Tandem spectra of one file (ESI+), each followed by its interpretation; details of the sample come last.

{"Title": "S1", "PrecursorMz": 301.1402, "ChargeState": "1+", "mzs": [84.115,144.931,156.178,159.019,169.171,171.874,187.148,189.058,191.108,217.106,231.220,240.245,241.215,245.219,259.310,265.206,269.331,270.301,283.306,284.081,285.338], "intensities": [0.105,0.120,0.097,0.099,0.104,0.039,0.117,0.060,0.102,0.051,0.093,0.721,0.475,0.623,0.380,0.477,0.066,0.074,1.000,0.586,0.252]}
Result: Ion formula C16H22NaO4+; adduct and structure open. Another ion of the same compound would help confirm this. Some main peaks are unassigned, so the spectrum may be mixed. Elutes at 6.4 min.

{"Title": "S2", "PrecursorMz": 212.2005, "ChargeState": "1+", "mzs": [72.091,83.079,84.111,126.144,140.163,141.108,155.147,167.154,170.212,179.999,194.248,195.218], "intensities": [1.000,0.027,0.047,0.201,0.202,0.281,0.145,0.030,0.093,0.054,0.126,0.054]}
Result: Tentative composition C13H26NO+. This scan alone may not settle the call. Some main peaks are unassigned, so the spectrum may be mixed. Elutes at 6.5 min.

{"Title": "S3", "PrecursorMz": 279.1582, "ChargeState": "1+", "mzs": [95.085,104.107,109.101,112.991,123.117,149.023,184.073,240.100,241.106,261.221,262.180], "intensities": [0.070,0.057,0.041,0.028,0.027,1.000,0.078,0.077,0.025,0.028,0.025], "assignment": ["C7H11+ (loss of C9H12O4)","","C8H13+ (loss of C8H10O4)","","","C8H5O3+ (loss of C8H18O)","","","","",""]}
Result: C16H23O4+; most likely C16H22O4 as [M+H]+. No structure assigned. Likely class: Benzene and substituted derivatives. Elutes at 6.8 min.
Chance of each structure for C16H22O4 [M+H]+: Dibutyl phthalate, CCCCOC(=O)c1ccccc1C(=O)OCCCC, p=30%; Diisobutyl phthalate, CC(C)COC(=O)c1ccccc1C(=O)OCC(C)C, p=7%; MEHP, CCCCC(CC)COC(=O)c1ccccc1C(=O)O, p=5%; something else, p=58%

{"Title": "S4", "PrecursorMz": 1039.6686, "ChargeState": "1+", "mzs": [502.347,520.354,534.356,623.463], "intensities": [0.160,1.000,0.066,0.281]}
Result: Tentative composition C52H101N2O14P2+. This scan alone may not settle the call. Some main peaks are unassigned, so the spectrum may be mixed. Elutes at 6.9 min.

{"Title": "S5", "PrecursorMz": 502.3267, "ChargeState": "1+", "mzs": [95.085,109.101,119.086,121.101,125.000,129.055,131.086,133.101,163.016,181.026,184.074,203.180,216.064,263.237,269.227,287.237,330.279,361.274,362.278,443.256,444.260,502.329], "intensities": [0.011,0.006,0.011,0.009,0.026,0.006,0.006,0.009,0.048,0.021,0.014,0.016,0.007,0.006,0.010,0.007,0.020,0.086,0.016,0.157,0.035,1.000], "assignment": ["C7H11+","","C9H11+","C9H13+","C2H6O4P+","","","C10H13+","C5H8O4P+","C5H10O5P+","C5H15NO4P+","C15H23+","C5H15NO6P+","C18H31O+","C20H29+","C20H31O+","C22H36NO+ (loss of C4H13O5P)","C23H37O3+ (loss of C3H12NO3P)","","C23H40O6P+ (loss of C3H9N)","","C26H49NO6P+ precursor"]}
Result: Probably LPC O-18:4, C26H48NO6P, as [M+H]+. Elutes at 6.9 min.

{"Title": "S6", "PrecursorMz": 546.3537, "ChargeState": "1+", "mzs": [184.037,485.184,527.654,528.360,529.357], "intensities": [1.000,0.031,0.025,0.734,0.110], "assignment": ["C4H11NO5P+","","","",""]}
Result: Tentative composition C28H53NO7P+. Likely class: Glycerophospholipids. This scan alone may not settle the call. Elutes at 7.0 min.

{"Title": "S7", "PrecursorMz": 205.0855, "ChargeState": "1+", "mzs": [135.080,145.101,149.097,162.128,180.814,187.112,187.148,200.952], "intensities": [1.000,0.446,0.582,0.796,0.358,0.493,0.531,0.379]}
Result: Tentative composition C12H13O3+. Elutes at 7.1 min.

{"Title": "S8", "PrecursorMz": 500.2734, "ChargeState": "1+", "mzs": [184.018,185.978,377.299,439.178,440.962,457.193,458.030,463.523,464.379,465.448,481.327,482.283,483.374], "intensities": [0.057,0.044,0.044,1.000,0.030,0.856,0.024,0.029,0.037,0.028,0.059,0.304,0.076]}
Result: Ion formula C23H44NNaO7P+; adduct and structure open. This scan alone may not settle the call. Some main peaks are unassigned, so the spectrum may be mixed. Elutes at 7.2 min.

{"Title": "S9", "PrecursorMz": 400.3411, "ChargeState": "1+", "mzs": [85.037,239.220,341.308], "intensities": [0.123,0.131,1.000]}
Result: Ion formula C23H46NO4+; adduct and structure open. This scan alone may not settle the call. Elutes at 7.2 min.

{"Title": "S10", "PrecursorMz": 518.3200, "ChargeState": "1+", "mzs": [104.107,146.982,313.274,335.256,459.248,518.321], "intensities": [0.029,0.981,0.688,0.034,1.000,0.221], "assignment": ["","C2H5NaO4P+","C19H37O3+","","C21H41NaO7P+ (loss of C3H9N)","C24H50NNaO7P+ precursor"]}
Result: A weak lead: LPC 16:0, C24H50NO7P, [M+Na]+. Elutes at 7.2 min.

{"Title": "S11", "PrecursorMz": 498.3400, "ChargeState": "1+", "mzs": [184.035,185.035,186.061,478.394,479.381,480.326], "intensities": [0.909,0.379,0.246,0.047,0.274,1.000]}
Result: Tentative composition C27H48NO7+. This scan alone may not settle the call. Elutes at 7.3 min.

{"Title": "S12", "PrecursorMz": 279.1583, "ChargeState": "1+", "mzs": [95.085,109.101,121.101,123.117,135.116,137.132,149.023,151.148,177.127,195.138,209.153,223.169,261.221,262.180], "intensities": [0.122,0.063,0.023,0.069,0.024,0.065,1.000,0.024,0.026,0.027,0.020,0.021,0.038,0.037], "assignment": ["C7H11+ (loss of C9H12O4)","C8H13+ (loss of C8H10O4)","","C9H15+ (loss of C7H8O4)","","C10H17+ (loss of C6H6O4)","C8H5O3+ (loss of C8H18O)","","","","","","",""]}
Result: [M+H]+ of C16H22O4; a weak lead is Dibutyl phthalate, CCCCOC(=O)c1ccccc1C(=O)OCCCC or something close to it. Likely class: Benzene and substituted derivatives. Elutes at 7.4 min.
Chance of each structure for C16H22O4 [M+H]+: Dibutyl phthalate, CCCCOC(=O)c1ccccc1C(=O)OCCCC, p=50%; Diisobutyl phthalate, CC(C)COC(=O)c1ccccc1C(=O)OCC(C)C, p=7%; MEHP, CCCCC(CC)COC(=O)c1ccccc1C(=O)O, p=5%; something else, p=38%

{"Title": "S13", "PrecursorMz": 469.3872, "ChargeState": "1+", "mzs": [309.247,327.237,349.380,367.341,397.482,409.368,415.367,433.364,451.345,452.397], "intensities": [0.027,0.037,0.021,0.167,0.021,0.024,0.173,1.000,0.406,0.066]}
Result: Tentative composition C28H53O5+. This scan alone may not settle the call. Elutes at 7.4 min.

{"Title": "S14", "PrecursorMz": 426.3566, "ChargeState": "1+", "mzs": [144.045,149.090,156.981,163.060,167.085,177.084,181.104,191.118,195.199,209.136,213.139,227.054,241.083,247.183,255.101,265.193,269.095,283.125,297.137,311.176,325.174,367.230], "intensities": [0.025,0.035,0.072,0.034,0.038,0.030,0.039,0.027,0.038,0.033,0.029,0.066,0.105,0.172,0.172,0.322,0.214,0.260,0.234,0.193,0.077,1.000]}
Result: Tentative composition C25H48NO4+. This scan alone may not settle the call. Some main peaks are unassigned, so the spectrum may be mixed. Elutes at 7.5 min.

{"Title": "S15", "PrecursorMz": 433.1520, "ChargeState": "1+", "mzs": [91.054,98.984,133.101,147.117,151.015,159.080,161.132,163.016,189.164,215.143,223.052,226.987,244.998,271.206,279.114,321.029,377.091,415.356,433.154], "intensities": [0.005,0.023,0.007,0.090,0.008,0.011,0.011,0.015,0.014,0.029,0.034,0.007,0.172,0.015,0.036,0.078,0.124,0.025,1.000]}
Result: Neutral losses: C4H8 to 377.091. Low-mass fragments fit 161.132 C12H17+, 147.117 C11H15+. Candidate ion formulas, none certain: C19H31O7P2+, score 0.37. Elutes at 7.6 min.

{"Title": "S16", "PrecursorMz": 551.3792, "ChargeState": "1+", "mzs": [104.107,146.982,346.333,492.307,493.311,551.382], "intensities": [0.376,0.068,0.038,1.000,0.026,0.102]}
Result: Neutral losses: C3H9N to 492.307. Low-mass fragments fit 104.107 C5H14NO+. Possible markers: 104.107 (choline). Elutes at 7.7 min.

{"Title": "S17", "PrecursorMz": 498.3400, "ChargeState": "1+", "mzs": [104.136,105.129,183.987,185.009,186.032,437.152,478.317,479.338,480.309], "intensities": [0.051,0.028,0.227,0.094,0.055,0.046,0.045,0.221,1.000], "assignment": ["","","","","","","","","C27H44O7+•"]}
Result: Tentative composition C27H48NO7+. This scan alone may not settle the call. Elutes at 7.7 min.

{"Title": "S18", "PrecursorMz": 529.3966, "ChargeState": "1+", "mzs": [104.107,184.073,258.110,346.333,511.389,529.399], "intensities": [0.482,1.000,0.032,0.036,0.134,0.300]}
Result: Neutral losses: H2O to 511.389. Candidate ion formulas, none certain: C25H58N2O7P+, score 0.59; C30H54N2NaO4+, score 0.10. Assuming C25H58N2O7P+: fragment formulas: 511.389 C25H56N2O6P+, 184.073 C5H15NO4P+, 104.107 C5H14NO+. Elutes at 7.7 min.

{"Title": "S19", "PrecursorMz": 637.3031, "ChargeState": "1+", "mzs": [337.024,393.087,469.118,525.181,581.243,582.248,637.306], "intensities": [0.069,0.169,0.044,0.384,1.000,0.053,0.138], "assignment": ["C11H15O8P2+","C15H23O8P2+","C21H27O8P2+ (loss of C12H24)","C25H35O8P2+ (loss of C8H16)","C29H43O8P2+ (loss of C4H8)","","C33H51O8P2+ precursor"]}
Result: Tentative composition C33H51O8P2+. Another ion of the same compound would help confirm this. Elutes at 7.8 min.

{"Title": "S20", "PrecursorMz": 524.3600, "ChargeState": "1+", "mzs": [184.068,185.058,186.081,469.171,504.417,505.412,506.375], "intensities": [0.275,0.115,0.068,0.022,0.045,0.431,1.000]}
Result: Tentative composition C26H53NO7P+. What was isolated is the M+2 isotope of that ion. Elutes at 7.8 min.

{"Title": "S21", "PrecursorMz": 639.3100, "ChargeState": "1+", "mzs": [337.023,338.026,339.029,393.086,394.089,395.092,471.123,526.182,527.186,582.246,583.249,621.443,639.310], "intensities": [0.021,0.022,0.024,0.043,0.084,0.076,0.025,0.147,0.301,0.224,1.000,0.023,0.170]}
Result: Neutral losses: C4H8 to 583.249. Elutes at 7.8 min.

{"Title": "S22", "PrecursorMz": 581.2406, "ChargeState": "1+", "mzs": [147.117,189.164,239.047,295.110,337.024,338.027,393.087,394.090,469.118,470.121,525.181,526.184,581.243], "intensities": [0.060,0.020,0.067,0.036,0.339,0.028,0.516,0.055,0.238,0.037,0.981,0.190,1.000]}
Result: Neutral losses: C4H8 to 525.181. Low-mass fragments fit 147.117 C11H15+. Elutes at 7.9 min.

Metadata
Species: Homo sapiens
MS platform: LTQ Velos ETD
Clinical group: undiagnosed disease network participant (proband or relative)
Material: blood plasma
Method: LC-MS/MS lipidomics positive mode
Project: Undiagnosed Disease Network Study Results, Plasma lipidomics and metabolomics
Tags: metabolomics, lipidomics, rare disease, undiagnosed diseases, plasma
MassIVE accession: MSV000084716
